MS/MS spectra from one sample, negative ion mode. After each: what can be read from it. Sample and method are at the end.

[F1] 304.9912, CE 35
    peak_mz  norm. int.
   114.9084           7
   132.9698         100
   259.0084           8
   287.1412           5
Candidate ion formulas, none certain: C6H10O12P-, score 0.43. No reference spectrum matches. Eluted at 1103 s.

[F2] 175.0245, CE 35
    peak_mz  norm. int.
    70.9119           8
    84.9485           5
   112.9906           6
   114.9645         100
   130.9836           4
The ion is C6H7O6-. This scan alone may not settle the call. Much of the strong signal is not assigned to this ion. Eluted at 1104 s.

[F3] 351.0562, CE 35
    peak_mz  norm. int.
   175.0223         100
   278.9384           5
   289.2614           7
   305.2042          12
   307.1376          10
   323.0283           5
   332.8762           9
Best ion formula, uncertain: C12H15O12-. This ion alone may not settle the call. Much of the strong signal is not assigned to this ion. Eluted at 1105 s.

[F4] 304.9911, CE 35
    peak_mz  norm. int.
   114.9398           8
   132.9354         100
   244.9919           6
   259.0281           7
Likely inorganic or metal-containing ion. Eluted at 1105 s.

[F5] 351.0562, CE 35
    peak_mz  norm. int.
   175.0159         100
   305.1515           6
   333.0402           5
Best ion formula, uncertain: C12H15O12-. This ion alone may not settle the call. Much of the strong signal is not assigned to this ion. Eluted at 1107 s.

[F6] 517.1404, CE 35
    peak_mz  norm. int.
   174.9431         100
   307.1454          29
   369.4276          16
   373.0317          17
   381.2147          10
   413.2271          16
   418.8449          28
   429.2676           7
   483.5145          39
Best ion formula, uncertain: C18H29O17-. This scan alone may not settle the call. Much of the strong signal is not assigned to this ion. Eluted at 1109 s.

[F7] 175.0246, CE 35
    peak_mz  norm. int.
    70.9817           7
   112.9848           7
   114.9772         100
The ion is C6H7O6-. This scan alone may not settle the call. Much of the strong signal is not assigned to this ion. Eluted at 1109 s.

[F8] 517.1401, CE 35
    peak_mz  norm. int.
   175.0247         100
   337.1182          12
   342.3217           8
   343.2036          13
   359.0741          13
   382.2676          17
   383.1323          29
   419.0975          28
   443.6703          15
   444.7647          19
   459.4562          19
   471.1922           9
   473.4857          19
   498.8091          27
Best ion formula, uncertain: C18H29O17-. Much of the strong signal is not assigned to this ion. Eluted at 1111 s.

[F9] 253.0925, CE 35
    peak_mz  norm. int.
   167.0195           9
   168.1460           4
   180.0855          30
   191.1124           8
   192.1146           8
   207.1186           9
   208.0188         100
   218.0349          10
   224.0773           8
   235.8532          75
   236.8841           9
Best ion formula, uncertain: C9H17O8-. This scan alone may not settle the call. Much of the strong signal is not assigned to this ion. Eluted at 1111 s.

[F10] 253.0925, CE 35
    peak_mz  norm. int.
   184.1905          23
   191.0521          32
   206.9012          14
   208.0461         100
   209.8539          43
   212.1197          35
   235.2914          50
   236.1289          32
Best ion formula, uncertain: C9H17O8-. Much of the strong signal is not assigned to this ion. Eluted at 1114 s.

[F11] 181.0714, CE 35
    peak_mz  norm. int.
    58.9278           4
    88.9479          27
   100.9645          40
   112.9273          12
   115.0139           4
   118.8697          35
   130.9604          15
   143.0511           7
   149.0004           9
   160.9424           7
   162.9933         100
Best ion formula, uncertain: C6H13O6-. This scan alone may not settle the call. Much of the strong signal is not assigned to this ion. Eluted at 1115 s.

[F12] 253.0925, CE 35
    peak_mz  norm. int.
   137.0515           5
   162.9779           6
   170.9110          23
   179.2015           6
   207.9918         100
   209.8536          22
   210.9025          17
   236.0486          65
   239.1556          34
Best ion formula, uncertain: C9H17O8-. Much of the strong signal is not assigned to this ion. Eluted at 1116 s.

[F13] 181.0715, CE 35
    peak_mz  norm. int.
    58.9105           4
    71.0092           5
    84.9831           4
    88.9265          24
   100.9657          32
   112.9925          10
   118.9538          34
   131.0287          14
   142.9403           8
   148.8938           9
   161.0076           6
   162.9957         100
Best ion formula, uncertain: C6H13O6-. This scan alone may not settle the call. Much of the strong signal is not assigned to this ion. Eluted at 1117 s.

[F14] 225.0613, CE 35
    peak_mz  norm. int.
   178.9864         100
Best ion formula, uncertain: C7H13O8-. This scan alone may not settle the call. Much of the strong signal is not assigned to this ion. Eluted at 1122 s.

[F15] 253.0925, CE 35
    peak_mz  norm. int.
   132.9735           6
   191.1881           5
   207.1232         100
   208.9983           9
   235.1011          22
Best ion formula, uncertain: C9H17O8-. Much of the strong signal is not assigned to this ion. Eluted at 1124 s.

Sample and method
Listed for the study as a whole: Petroselinum crispum, blank sample
Acquired on: LTQ-FT (Thermo Fisher Scientific)
This injection: organism: Petroselinum crispum; treatment: cultivation shelf grown, 15N labeled; cultivar: Paramount; tissue: shoot
Project: LC-MS analysis of parsley
